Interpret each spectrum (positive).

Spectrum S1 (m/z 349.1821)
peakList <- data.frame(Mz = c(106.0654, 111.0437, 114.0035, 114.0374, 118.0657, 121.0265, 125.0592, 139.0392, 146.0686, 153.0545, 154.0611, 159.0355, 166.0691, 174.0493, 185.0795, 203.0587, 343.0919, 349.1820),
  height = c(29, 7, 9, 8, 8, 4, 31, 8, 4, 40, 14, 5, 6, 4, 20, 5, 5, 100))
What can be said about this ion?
Tentatively heptaethylene glycol, OCCOCCOCCOCCOCCOCCOCCO (C14H30O8, [M+Na]+). Another ion of the same compound would help confirm this. tR 182 s.
Peak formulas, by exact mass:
  111.0437 C6H7O2+
  125.0592 C7H9O2+
  139.0392 C7H7O3+
  153.0545 C8H9O3+
  154.0611 C8H10O3+•
  185.0795 C9H13O4+
  349.1820 C14H30NaO8+ (precursor)

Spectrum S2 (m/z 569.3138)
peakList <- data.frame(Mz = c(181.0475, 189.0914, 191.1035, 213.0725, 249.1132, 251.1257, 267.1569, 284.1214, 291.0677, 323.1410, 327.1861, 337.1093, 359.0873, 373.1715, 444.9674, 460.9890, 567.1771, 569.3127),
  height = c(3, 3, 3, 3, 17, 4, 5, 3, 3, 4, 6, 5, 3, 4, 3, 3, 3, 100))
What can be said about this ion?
Best ion formula, uncertain: C24H50NaO13+. Another ion of the same compound would help confirm this. tR 210 s.

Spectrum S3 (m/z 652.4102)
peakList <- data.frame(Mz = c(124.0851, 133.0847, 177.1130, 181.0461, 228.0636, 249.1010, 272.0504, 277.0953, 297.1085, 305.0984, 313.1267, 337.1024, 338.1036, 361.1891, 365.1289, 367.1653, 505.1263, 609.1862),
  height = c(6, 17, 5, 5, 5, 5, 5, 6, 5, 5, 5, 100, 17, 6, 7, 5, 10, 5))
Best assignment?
Best ion formula, uncertain: C28H62NO15+. This scan alone may not settle the call. tR 215 s.

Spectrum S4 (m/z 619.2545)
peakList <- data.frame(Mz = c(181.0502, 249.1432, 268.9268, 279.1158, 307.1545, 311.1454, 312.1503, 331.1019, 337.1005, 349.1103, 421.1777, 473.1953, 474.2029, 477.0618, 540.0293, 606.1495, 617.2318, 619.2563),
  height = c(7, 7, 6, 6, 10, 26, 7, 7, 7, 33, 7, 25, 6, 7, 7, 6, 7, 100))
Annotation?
Best ion formula, uncertain: C26H44NaO15+. This scan alone may not settle the call. tR 216 s.

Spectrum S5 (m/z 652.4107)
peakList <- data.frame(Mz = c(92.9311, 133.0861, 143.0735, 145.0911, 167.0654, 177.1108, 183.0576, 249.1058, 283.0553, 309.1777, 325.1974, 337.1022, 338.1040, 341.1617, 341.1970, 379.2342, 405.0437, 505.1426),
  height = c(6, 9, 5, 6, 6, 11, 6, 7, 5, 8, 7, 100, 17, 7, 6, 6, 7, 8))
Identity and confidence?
Best ion formula, uncertain: C28H62NO15+. This scan alone may not settle the call. tR 216 s.

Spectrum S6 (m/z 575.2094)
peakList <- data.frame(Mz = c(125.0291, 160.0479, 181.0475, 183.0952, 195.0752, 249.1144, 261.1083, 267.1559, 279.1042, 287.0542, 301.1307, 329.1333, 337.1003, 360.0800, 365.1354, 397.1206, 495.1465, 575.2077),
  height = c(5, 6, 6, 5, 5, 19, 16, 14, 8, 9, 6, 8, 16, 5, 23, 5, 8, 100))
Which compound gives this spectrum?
Best ion formula, uncertain: C27H36NaO12+. This scan alone may not settle the call. tR 219 s.

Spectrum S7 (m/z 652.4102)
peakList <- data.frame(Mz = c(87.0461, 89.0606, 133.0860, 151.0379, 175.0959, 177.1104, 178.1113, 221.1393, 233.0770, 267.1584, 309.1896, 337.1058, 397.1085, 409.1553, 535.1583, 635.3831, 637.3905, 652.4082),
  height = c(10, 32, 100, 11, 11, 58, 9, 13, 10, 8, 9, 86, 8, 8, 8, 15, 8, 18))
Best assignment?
Tentatively HO-PEG14-OH, OCCOCCOCCOCCOCCOCCOCCOCCOCCOCCOCCOCCOCCOCCO (C28H58O15, [M+NH4]+). tR 221 s.

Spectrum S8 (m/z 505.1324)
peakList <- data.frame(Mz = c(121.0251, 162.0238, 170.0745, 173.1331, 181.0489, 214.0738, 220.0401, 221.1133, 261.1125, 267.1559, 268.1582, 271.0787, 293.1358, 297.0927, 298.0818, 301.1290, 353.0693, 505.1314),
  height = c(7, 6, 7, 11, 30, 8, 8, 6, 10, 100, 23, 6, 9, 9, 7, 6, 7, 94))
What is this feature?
Best ion formula, uncertain: C22H26NaO12+. This scan alone may not settle the call. tR 221 s.

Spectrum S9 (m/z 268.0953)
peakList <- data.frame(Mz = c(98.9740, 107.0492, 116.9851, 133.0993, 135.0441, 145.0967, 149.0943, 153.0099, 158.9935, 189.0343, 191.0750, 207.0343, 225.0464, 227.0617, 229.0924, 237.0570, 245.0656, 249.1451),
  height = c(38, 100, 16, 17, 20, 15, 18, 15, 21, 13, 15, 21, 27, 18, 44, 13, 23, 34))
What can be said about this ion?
Best ion formula, uncertain: C16H14NO3+. This scan alone may not settle the call. Some main peaks are unassigned, so the spectrum may be mixed. tR 238 s.

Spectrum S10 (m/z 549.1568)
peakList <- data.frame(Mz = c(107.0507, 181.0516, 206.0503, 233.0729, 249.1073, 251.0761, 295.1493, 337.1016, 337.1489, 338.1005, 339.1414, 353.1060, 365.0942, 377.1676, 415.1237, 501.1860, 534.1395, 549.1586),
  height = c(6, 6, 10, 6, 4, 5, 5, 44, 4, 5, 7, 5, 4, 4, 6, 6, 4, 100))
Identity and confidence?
Composition C24H30NaO13+; not identified further. Another ion of the same compound would help confirm this. tR 241 s.

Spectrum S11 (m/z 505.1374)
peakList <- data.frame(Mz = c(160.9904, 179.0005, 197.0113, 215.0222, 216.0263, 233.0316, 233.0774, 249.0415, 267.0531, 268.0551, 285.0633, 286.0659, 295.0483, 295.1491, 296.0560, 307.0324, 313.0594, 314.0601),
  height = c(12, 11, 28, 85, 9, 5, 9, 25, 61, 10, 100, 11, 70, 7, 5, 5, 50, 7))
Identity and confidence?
Tentative formulas, best first: C22H25N4O8S+ (100% of fragment height). tR 246 s.

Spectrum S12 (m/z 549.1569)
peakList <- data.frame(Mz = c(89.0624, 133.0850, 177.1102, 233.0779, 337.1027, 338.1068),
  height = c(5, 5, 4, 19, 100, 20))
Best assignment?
Best ion formula, uncertain: C24H30NaO13+. Another ion of the same compound would help confirm this. tR 247 s.
Peak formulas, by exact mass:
  133.0850 C6H13O3+
  233.0779 C11H14NaO4+
  337.1027 C18H18NaO5+

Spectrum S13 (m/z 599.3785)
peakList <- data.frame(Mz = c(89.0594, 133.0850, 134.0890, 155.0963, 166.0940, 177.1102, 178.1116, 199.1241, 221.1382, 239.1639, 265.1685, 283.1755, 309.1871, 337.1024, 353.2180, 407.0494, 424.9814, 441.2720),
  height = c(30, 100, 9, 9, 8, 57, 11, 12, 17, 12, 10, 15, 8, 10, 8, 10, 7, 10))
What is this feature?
Best ion formula, uncertain: C32H55O10+. This scan alone may not settle the call. tR 251 s.
Peak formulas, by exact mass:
  89.0594 C4H9O2+
  133.0850 C6H13O3+
  221.1382 C10H21O5+
  239.1639 C14H23O3+
  283.1755 C12H27O7+

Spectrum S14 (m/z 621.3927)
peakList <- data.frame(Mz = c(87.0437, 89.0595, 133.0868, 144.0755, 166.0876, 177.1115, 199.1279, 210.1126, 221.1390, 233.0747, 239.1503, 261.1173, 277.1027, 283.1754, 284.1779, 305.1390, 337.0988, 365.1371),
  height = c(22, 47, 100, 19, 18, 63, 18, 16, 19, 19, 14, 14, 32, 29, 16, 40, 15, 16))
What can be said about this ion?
Low-mass fragments fit 144.0755 C5H10N3O2+, 89.0595 C4H9O2+, 87.0437 C4H7O2+. tR 254 s.

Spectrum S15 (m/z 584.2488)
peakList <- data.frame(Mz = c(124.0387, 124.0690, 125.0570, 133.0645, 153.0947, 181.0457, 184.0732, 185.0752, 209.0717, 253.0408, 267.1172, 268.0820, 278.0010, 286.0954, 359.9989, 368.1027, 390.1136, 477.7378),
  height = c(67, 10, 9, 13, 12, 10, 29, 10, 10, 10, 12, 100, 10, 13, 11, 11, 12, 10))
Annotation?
C31H38NO10+; most likely C31H37NO10 as [M+H]+. No structure assigned. This scan alone may not settle the call. tR 258 s.
Chance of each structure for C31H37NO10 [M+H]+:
  O=C(OCC1OC(OC(CCc2ccc(O)cc2)CC(O)CCc2ccc(O)cc2)C(O)C(O)C1O)c1cccnc1 (in silico) 0.16
  other 0.84
Peak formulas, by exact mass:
  124.0387 C6H6NO2+
  133.0645 C9H9O+
  184.0732 C9H12O4+•
  267.1172 C21H15+
  268.0820 C12H14NO6+

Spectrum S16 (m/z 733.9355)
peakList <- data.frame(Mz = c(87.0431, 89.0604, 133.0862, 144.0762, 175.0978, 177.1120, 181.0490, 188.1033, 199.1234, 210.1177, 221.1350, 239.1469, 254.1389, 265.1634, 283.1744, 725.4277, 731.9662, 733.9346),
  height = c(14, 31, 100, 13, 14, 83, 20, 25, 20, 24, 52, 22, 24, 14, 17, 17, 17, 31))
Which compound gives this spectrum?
Low-mass fragments fit 144.0762 C5H10N3O2+, 133.0862 C6H13O3+, 87.0431 C4H7O2+. tR 261 s.

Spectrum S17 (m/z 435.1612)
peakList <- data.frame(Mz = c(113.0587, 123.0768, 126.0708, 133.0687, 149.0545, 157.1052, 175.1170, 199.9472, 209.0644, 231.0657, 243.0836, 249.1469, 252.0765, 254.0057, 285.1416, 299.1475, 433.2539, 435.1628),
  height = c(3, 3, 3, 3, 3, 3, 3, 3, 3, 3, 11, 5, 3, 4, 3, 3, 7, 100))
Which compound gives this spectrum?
Best ion formula, uncertain: C20H28NaO9+. tR 305 s.

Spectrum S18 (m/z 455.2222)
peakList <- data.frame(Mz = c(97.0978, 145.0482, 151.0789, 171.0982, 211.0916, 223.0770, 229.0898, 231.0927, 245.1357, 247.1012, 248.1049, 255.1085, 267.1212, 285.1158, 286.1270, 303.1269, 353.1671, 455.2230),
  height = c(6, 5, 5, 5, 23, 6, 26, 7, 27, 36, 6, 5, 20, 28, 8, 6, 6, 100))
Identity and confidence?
Best ion formula, uncertain: C21H36NaO9+. Another ion of the same compound would help confirm this. tR 310 s.

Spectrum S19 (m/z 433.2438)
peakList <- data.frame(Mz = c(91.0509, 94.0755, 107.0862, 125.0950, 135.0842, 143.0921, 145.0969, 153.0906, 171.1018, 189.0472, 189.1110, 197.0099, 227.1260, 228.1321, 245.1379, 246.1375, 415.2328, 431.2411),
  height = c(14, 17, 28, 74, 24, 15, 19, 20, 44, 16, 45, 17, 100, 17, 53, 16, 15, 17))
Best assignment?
Best ion formula, uncertain: C21H37O9+. tR 311 s.
Peak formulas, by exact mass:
  107.0862 C8H11+
  125.0950 C8H13O+
  153.0906 C9H13O2+
  171.1018 C9H15O3+
  189.1110 C9H17O4+
  227.1260 C12H19O4+
  245.1379 C12H21O5+
  415.2328 C21H35O8+ loss of H2O

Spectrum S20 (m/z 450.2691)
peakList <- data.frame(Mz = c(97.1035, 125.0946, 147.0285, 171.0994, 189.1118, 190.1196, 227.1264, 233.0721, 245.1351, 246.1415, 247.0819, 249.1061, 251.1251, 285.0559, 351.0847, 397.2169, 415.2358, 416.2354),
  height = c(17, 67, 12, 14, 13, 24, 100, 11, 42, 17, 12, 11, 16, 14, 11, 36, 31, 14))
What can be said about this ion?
Best ion formula, uncertain: C21H40NO9+. tR 315 s.

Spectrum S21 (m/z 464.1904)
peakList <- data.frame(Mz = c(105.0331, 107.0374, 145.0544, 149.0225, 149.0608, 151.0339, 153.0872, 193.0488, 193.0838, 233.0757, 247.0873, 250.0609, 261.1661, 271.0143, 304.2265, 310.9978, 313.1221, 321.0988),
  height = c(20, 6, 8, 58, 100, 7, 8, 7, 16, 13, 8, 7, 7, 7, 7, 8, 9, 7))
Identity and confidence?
Composition C23H30NO9+; not identified further. This scan alone may not settle the call. tR 327 s.

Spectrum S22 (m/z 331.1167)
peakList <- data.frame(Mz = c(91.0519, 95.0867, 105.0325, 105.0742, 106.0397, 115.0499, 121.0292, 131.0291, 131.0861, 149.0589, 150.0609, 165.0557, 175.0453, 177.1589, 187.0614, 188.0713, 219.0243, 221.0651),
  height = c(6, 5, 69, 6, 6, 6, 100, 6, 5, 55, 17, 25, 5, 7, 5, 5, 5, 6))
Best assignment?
Composition C18H19O6+; not identified further. This scan alone may not settle the call. tR 334 s.

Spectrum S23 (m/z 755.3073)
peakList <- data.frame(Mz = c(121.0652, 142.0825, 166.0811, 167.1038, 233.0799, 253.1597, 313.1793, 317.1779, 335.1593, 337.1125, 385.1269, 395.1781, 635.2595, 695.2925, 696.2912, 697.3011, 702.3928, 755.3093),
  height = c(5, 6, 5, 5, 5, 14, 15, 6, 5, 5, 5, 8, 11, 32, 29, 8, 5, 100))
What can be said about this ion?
Best ion formula, uncertain: C34H52NaO17+. tR 347 s.
Peak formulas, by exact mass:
  121.0652 C8H9O+
  167.1038 C8H16NaO2+
  233.0799 C13H13O4+
  313.1793 C20H25O3+
  335.1593 C20H24NaO3+
  337.1125 C13H21O10+
  385.1269 C21H21O7+
  395.1781 C31H23+
  695.2925 C34H47O15+ loss of H5NaO2
  696.2912 C32H49NaO15+•
  755.3093 C34H52NaO17+ (precursor)

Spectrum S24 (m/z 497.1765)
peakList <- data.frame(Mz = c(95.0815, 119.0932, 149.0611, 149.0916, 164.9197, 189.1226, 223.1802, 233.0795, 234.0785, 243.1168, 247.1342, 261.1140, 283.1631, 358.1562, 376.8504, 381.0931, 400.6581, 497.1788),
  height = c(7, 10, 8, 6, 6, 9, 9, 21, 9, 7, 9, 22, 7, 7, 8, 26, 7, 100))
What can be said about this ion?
Best ion formula, uncertain: C25H30NaO9+. This scan alone may not settle the call. tR 356 s.

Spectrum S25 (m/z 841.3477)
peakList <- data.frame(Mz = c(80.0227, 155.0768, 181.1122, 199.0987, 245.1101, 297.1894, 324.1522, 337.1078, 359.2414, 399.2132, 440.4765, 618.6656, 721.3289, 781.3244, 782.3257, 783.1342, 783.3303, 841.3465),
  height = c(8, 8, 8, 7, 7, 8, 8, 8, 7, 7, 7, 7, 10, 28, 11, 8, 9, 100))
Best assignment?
Best ion formula, uncertain: C38H58NaO19+. This scan alone may not settle the call. tR 357 s.

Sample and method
Source: Homo sapiens
Acquired on: maXis
Study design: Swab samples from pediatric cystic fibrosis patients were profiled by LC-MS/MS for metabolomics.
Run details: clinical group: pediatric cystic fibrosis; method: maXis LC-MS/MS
Project: Pediatric CF samples
